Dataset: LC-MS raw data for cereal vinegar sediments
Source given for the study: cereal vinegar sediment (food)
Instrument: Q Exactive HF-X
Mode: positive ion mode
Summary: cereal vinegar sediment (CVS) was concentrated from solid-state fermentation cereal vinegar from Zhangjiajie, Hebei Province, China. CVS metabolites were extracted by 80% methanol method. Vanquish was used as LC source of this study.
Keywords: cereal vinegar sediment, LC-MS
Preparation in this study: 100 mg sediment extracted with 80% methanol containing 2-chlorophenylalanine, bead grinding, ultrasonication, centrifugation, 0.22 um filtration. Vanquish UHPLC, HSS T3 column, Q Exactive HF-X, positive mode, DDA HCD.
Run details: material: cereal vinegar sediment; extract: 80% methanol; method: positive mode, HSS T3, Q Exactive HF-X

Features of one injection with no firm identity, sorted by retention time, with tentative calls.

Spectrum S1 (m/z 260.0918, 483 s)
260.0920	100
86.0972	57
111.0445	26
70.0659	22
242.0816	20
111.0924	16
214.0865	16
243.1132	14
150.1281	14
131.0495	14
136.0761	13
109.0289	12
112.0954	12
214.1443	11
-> Composition C14H14NO4+; not identified further.

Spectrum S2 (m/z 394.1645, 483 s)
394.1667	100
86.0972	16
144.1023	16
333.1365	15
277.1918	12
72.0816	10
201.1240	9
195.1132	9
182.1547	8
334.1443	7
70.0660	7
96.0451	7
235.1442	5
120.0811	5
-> Mass differences fit C2H4O2 to 334.1443. By mass alone: 144.1023 C7H14NO2+, 120.0811 C8H10N+, 96.0451 C5H6NO+, 86.0972 C5H12N+, 72.0816 C4H10N+, 70.0660 C4H8N+. Possible markers: 120.0811 (phenylalanine immonium), 86.0972 (leucine or isoleucine immonium), 70.0660 (proline immonium). Candidate ion formulas, none certain: C15H28N3O7S+ 0.08.

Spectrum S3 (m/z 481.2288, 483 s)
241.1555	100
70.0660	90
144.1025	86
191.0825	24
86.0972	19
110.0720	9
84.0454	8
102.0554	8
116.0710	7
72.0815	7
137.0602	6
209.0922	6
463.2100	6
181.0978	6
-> By mass alone: 144.1025 C7H14NO2+, 116.0710 C5H10NO2+, 110.0720 C5H8N3+, 102.0554 C4H8NO2+, 86.0972 C5H12N+, 84.0454 C4H6NO+, 72.0815 C4H10N+, 70.0660 C4H8N+. Possible markers: 86.0972 (leucine or isoleucine immonium), 70.0660 (proline immonium). Candidate ion formulas, none certain: C22H33N4O8+ 0.13.

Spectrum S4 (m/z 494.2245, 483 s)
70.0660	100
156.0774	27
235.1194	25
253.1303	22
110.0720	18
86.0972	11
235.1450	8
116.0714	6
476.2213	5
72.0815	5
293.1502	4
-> Best ion formula, uncertain: C22H32N5O8+. (p = 0.56).
Fragment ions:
- m/z 70.0660 C4H8N+
- m/z 72.0815 C4H10N+
- m/z 86.0972 C5H12N+
- m/z 110.0720 C5H8N3+
- m/z 116.0714 C5H10NO2+
- m/z 156.0774 C6H10N3O2+
- m/z 235.1450 C13H19N2O2+
- m/z 293.1502 C15H21N2O4+

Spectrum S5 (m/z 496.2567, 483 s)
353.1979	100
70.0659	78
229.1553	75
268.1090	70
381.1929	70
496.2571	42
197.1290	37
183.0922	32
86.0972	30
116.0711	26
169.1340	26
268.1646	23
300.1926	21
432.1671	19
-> By mass alone: 116.0711 C5H10NO2+, 86.0972 C5H12N+, 70.0659 C4H8N+. Possible markers: 86.0972 (leucine or isoleucine immonium), 70.0659 (proline immonium).

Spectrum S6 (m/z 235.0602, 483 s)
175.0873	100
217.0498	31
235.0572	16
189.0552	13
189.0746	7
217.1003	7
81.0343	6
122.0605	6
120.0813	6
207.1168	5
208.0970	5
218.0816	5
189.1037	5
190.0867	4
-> Best ion formula, uncertain: C12H11O5+.

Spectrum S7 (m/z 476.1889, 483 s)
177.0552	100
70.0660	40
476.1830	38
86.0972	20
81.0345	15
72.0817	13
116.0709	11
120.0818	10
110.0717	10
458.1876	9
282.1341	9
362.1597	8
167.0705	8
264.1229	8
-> By mass alone: 120.0818 C8H10N+, 116.0709 C5H10NO2+, 110.0717 C5H8N3+, 86.0972 C5H12N+, 81.0345 C5H5O+, 72.0817 C4H10N+, 70.0660 C4H8N+. Possible markers: 86.0972 (leucine or isoleucine immonium), 70.0660 (proline immonium).

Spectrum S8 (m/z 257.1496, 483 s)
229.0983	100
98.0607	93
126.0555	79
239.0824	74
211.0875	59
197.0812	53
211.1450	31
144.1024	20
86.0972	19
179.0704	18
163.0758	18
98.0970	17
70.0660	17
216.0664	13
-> Best ion formula, uncertain: C12H21N2O4+. (p = 0.56).
Fragment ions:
- m/z 70.0660 C4H8N+
- m/z 86.0972 C5H12N+
- m/z 98.0607 C5H8NO+
- m/z 98.0970 C6H12N+
- m/z 126.0555 C6H8NO2+
- m/z 144.1024 C7H14NO2+
- m/z 163.0758 C10H11O2+ (loss of C2H10N2O2)
- m/z 179.0704 C10H11O3+ (loss of C2H10N2O)
- m/z 197.0812 C10H13O4+ (loss of C2H8N2)
- m/z 211.1450 C11H19N2O2+ (loss of CH2O2)

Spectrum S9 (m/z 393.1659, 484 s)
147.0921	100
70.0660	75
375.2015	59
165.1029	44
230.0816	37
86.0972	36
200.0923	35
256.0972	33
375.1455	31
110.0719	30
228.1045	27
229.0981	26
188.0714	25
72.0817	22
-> By mass alone: 165.1029 C9H13N2O+, 147.0921 C9H11N2+, 110.0719 C5H8N3+, 86.0972 C5H12N+, 72.0817 C4H10N+, 70.0660 C4H8N+. Possible markers: 110.0719 (histidine immonium), 70.0660 (proline immonium).

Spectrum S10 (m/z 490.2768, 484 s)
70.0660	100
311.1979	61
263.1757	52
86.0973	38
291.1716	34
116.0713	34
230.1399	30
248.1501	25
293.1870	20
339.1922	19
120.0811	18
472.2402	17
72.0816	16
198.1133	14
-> By mass alone: 120.0811 C8H10N+, 116.0713 C5H10NO2+, 86.0973 C5H12N+, 72.0816 C4H10N+, 70.0660 C4H8N+. Possible markers: 120.0811 (phenylalanine immonium), 86.0973 (leucine or isoleucine immonium), 70.0660 (proline immonium).

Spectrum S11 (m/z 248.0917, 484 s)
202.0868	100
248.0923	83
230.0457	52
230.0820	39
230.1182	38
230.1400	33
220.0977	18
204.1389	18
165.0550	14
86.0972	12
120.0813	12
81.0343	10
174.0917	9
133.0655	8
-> C13H14NO4+; most likely C13H13NO4 as [M+H]+. No structure assigned. (p = 0.72).
Fragment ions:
- m/z 81.0343 C5H5O+
- m/z 120.0813 C8H10N+
- m/z 133.0655 C9H9O+
- m/z 165.0550 C9H9O3+ (loss of C4H5NO)
- m/z 174.0917 C11H12NO+ (loss of C2H2O3)
- m/z 202.0868 C12H12NO2+ (loss of CH2O2)
- m/z 220.0977 C12H14NO3+ (loss of CO)
- m/z 230.0820 C13H12NO3+ (loss of H2O)
- m/z 248.0923 C13H14NO4+ (precursor)
Chance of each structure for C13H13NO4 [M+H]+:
- 2-(but-2-ynoylamino)-3-(4-hydroxyphenyl)propanoic acid, CC#CC(=O)NC(Cc1ccc(O)cc1)C(=O)O, p=31%
- something else, p=69%

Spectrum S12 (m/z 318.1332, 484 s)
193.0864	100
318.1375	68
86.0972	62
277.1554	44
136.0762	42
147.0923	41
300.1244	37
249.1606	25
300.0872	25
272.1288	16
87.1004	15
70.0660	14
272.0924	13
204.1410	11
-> C17H20NO5+; most likely C17H19NO5 as [M+H]+. No structure assigned. (p = 0.86).
Fragment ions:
- m/z 70.0660 C4H8N+
- m/z 86.0972 C5H12N+
- m/z 136.0762 C8H10NO+
- m/z 193.0864 C11H13O3+
- m/z 272.0924 C15H14NO4+ (loss of C2H6O)
- m/z 272.1288 C16H18NO3+ (loss of CH2O2)
- m/z 300.1244 C17H18NO4+ (loss of H2O)
- m/z 318.1375 C17H20NO5+ (precursor)

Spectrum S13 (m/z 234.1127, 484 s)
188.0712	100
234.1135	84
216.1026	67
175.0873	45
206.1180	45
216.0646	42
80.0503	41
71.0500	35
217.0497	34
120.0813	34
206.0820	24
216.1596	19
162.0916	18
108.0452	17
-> C13H16NO3+; most likely C13H15NO3 as [M+H]+. No structure assigned. (p = 0.85).
Fragment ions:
- m/z 71.0500 C4H7O+
- m/z 80.0503 C5H6N+
- m/z 108.0452 C6H6NO+
- m/z 120.0813 C8H10N+
- m/z 162.0916 C10H12NO+ (loss of C3H4O2)
- m/z 188.0712 C11H10NO2+ (loss of C2H6O)
- m/z 206.0820 C11H12NO3+ (loss of C2H4)
- m/z 206.1180 C12H16NO2+ (loss of CO)
- m/z 216.1026 C13H14NO2+ (loss of H2O)
- m/z 234.1135 C13H16NO3+ (precursor)

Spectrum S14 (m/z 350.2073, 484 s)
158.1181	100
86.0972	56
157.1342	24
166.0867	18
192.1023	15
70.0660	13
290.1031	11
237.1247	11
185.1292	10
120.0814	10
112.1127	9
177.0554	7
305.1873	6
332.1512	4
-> [M+H]+ of C18H27N3O4; a weak lead is Ile-Ala-Phe, CCC(C)C(N)C(=O)NC(C)C(=O)NC(Cc1ccccc1)C(=O)O or something close to it. (p = 0.50).
Fragment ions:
- m/z 70.0660 C4H8N+
- m/z 86.0972 C5H12N+
- m/z 112.1127 C7H14N+
- m/z 120.0814 C8H10N+
- m/z 157.1342 C8H17N2O+
- m/z 158.1181 C8H16NO2+
- m/z 166.0867 C9H12NO2+
- m/z 177.0554 C10H9O3+
- m/z 185.1292 C9H17N2O2+
- m/z 192.1023 C11H14NO2+
- m/z 237.1247 C12H17N2O3+
- m/z 305.1873 C17H25N2O3+ (loss of CH3NO)

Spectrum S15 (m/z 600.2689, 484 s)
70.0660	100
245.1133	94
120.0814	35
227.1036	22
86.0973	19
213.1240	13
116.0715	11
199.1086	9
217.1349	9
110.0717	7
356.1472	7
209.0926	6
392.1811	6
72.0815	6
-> C29H38N5O9+; most likely C29H37N5O9 as [M+H]+. No structure assigned. (p = 0.87).
Fragment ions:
- m/z 70.0660 C4H8N+
- m/z 72.0815 C4H10N+
- m/z 86.0973 C5H12N+
- m/z 110.0717 C5H8N3+
- m/z 116.0715 C5H10NO2+
- m/z 120.0814 C8H10N+
- m/z 199.1086 C9H15N2O3+
- m/z 209.0926 C10H13N2O3+
- m/z 213.1240 C10H17N2O3+
- m/z 217.1349 C13H17N2O+
- m/z 227.1036 C10H15N2O4+
- m/z 245.1133 C8H15N5O4+•
- m/z 356.1472 C15H22N3O7+
Chance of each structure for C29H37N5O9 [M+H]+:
- O=C(O)CCC(NC(=O)C1CCCN1C(=O)C(Cc1ccccc1)NC(=O)C1CCCN1C(=O)C1CCC(=O)N1)C(=O)O (in silico), p=15%
- something else, p=85%

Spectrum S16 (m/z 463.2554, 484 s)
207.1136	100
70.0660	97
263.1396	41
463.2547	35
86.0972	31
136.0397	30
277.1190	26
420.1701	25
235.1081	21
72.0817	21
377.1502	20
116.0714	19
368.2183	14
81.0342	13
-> Best ion formula, uncertain: C23H35N4O6+. A better scan would help confirm this. (p = 0.74).
Fragment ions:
- m/z 70.0660 C4H8N+
- m/z 72.0817 C4H10N+
- m/z 81.0342 C5H5O+
- m/z 86.0972 C5H12N+
- m/z 116.0714 C5H10NO2+
- m/z 136.0397 C7H6NO2+
- m/z 207.1136 C11H15N2O2+
- m/z 235.1081 C12H15N2O3+
- m/z 263.1396 C14H19N2O3+
- m/z 277.1190 C14H17N2O4+
- m/z 368.2183 C18H30N3O5+ (loss of C5H5NO)
- m/z 463.2547 C23H35N4O6+ (precursor)

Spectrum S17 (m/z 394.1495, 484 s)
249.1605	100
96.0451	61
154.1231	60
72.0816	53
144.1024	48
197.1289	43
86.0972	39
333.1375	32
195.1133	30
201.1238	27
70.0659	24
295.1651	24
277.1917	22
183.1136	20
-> By mass alone: 154.1231 C9H16NO+, 144.1024 C7H14NO2+, 96.0451 C5H6NO+, 86.0972 C5H12N+, 72.0816 C4H10N+, 70.0659 C4H8N+. Possible markers: 86.0972 (leucine or isoleucine immonium), 70.0659 (proline immonium).

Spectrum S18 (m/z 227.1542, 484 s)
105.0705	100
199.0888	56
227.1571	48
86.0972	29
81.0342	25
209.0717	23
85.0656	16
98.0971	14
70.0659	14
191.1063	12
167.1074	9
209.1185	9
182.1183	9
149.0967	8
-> By mass alone: 105.0705 C8H9+, 98.0971 C6H12N+, 86.0972 C5H12N+, 70.0659 C4H8N+. Possible markers: 86.0972 (leucine or isoleucine immonium).

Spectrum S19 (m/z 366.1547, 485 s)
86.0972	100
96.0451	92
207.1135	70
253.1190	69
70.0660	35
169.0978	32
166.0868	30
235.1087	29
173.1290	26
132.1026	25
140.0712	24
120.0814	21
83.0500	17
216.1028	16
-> Best ion formula, uncertain: C18H24NO7+. (p = 0.54).
Fragment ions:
- m/z 70.0660 C4H8N+
- m/z 83.0500 C5H7O+
- m/z 86.0972 C5H12N+
- m/z 96.0451 C5H6NO+
- m/z 120.0814 C8H10N+
- m/z 132.1026 C6H14NO2+
- m/z 140.0712 C7H10NO2+
- m/z 166.0868 C9H12NO2+
- m/z 216.1028 C13H14NO2+

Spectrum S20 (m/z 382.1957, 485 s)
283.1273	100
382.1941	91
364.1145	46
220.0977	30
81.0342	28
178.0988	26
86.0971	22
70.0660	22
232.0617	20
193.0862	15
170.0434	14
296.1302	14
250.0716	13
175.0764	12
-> By mass alone: 86.0971 C5H12N+, 81.0342 C5H5O+, 70.0660 C4H8N+. Possible markers: 86.0971 (leucine or isoleucine immonium), 70.0660 (proline immonium).

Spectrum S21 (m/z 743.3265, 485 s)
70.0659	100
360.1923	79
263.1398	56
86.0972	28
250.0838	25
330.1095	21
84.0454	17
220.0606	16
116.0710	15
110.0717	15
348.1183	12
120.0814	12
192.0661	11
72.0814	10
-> By mass alone: 120.0814 C8H10N+, 116.0710 C5H10NO2+, 110.0717 C5H8N3+, 86.0972 C5H12N+, 84.0454 C4H6NO+, 72.0814 C4H10N+, 70.0659 C4H8N+. Possible markers: 86.0972 (leucine or isoleucine immonium), 84.0454 (glutamate or glutamine fragment), 70.0659 (proline immonium).

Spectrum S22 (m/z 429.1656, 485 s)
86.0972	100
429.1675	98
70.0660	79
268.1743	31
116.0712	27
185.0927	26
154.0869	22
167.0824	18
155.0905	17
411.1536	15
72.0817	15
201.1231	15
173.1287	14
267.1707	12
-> By mass alone: 167.0824 C8H11N2O2+, 154.0869 C8H12NO2+, 116.0712 C5H10NO2+, 86.0972 C5H12N+, 72.0817 C4H10N+, 70.0660 C4H8N+. Possible markers: 86.0972 (leucine or isoleucine immonium), 70.0660 (proline immonium).

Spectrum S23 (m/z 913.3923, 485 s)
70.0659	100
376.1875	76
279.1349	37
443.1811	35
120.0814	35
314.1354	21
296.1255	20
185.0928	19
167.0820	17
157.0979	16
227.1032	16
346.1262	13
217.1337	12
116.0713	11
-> By mass alone: 167.0820 C8H11N2O2+, 157.0979 C7H13N2O2+, 120.0814 C8H10N+, 116.0713 C5H10NO2+, 70.0659 C4H8N+. Possible markers: 120.0814 (phenylalanine immonium), 70.0659 (proline immonium).

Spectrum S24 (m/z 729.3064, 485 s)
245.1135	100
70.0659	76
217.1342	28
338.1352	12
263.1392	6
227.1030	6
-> Best ion formula, uncertain: C34H45N6O12+. (p = 0.77).
Fragment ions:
- m/z 70.0659 C4H8N+
- m/z 217.1342 C13H17N2O+
- m/z 227.1030 C10H15N2O4+
- m/z 245.1135 C10H17N2O5+
- m/z 338.1352 C15H20N3O6+

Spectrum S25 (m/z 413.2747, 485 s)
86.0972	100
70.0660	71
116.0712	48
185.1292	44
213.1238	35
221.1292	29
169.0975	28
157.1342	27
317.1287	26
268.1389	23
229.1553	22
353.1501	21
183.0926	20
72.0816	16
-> [M+H]+ of C20H36N4O5; a weak lead is CCC(C)C(N)C(=O)NC(CC(C)C)C(=O)NC(C)C(=O)N1CCCC1C(=O)O or something close to it. (p = 0.50).
Fragment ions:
- m/z 70.0660 C4H8N+
- m/z 72.0816 C4H10N+
- m/z 86.0972 C5H12N+
- m/z 116.0712 C5H10NO2+
- m/z 157.1342 C8H17N2O+
- m/z 169.0975 C8H13N2O2+
- m/z 183.0926 C12H11N2+
- m/z 185.1292 C9H17N2O2+
- m/z 213.1238 C10H17N2O3+
- m/z 221.1292 C12H17N2O2+
- m/z 229.1553 C11H21N2O3+

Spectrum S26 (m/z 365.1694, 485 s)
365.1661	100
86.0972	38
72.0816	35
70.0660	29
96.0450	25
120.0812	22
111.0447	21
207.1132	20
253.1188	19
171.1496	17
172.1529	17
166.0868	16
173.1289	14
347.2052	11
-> By mass alone: 120.0812 C8H10N+, 111.0447 C6H7O2+, 96.0450 C5H6NO+, 86.0972 C5H12N+, 72.0816 C4H10N+, 70.0660 C4H8N+. Possible markers: 120.0812 (phenylalanine immonium), 86.0972 (leucine or isoleucine immonium), 70.0660 (proline immonium). Candidate ion formulas, none certain: C18H25N2O6+ 0.36.

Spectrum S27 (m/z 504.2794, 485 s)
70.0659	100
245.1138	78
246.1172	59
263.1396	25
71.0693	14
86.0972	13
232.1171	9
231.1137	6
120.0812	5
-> By mass alone: 120.0812 C8H10N+, 86.0972 C5H12N+, 70.0659 C4H8N+. Possible markers: 70.0659 (proline immonium).

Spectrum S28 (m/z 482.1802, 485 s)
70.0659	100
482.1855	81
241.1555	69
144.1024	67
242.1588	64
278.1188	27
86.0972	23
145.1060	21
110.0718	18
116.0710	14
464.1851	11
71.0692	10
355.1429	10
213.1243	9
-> By mass alone: 144.1024 C7H14NO2+, 116.0710 C5H10NO2+, 110.0718 C5H8N3+, 86.0972 C5H12N+, 70.0659 C4H8N+. Possible markers: 110.0718 (histidine immonium), 86.0972 (leucine or isoleucine immonium), 70.0659 (proline immonium).

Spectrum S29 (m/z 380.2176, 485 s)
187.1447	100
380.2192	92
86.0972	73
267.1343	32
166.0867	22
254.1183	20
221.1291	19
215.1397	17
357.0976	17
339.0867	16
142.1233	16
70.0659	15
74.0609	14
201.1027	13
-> [M+H]+ of C19H29N3O5; a weak lead is Ile-Thr-Phe, CCC(C)C(N)C(=O)NC(C(=O)NC(Cc1ccccc1)C(=O)O)C(C)O or something close to it. Class: Polypeptides. (p = 0.51).
Fragment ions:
- m/z 70.0659 C4H8N+
- m/z 74.0609 C3H8NO+
- m/z 86.0972 C5H12N+
- m/z 142.1233 C8H16NO+
- m/z 166.0867 C9H12NO2+
- m/z 187.1447 C9H19N2O2+
- m/z 201.1027 C12H13N2O+
- m/z 215.1397 C10H19N2O3+
- m/z 221.1291 C12H17N2O2+
- m/z 254.1183 C16H16NO2+
- m/z 267.1343 C13H19N2O4+
- m/z 380.2192 C19H30N3O5+ (precursor)
Chance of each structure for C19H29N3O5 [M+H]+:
- Ile-Thr-Phe, CCC(C)C(N)C(=O)NC(C(=O)NC(Cc1ccccc1)C(=O)O)C(C)O, p=51%
- Leu-Thr-Phe, CC(C)CC(N)C(=O)NC(C(=O)NC(Cc1ccccc1)C(=O)O)C(C)O, p=8%
- something else, p=41%
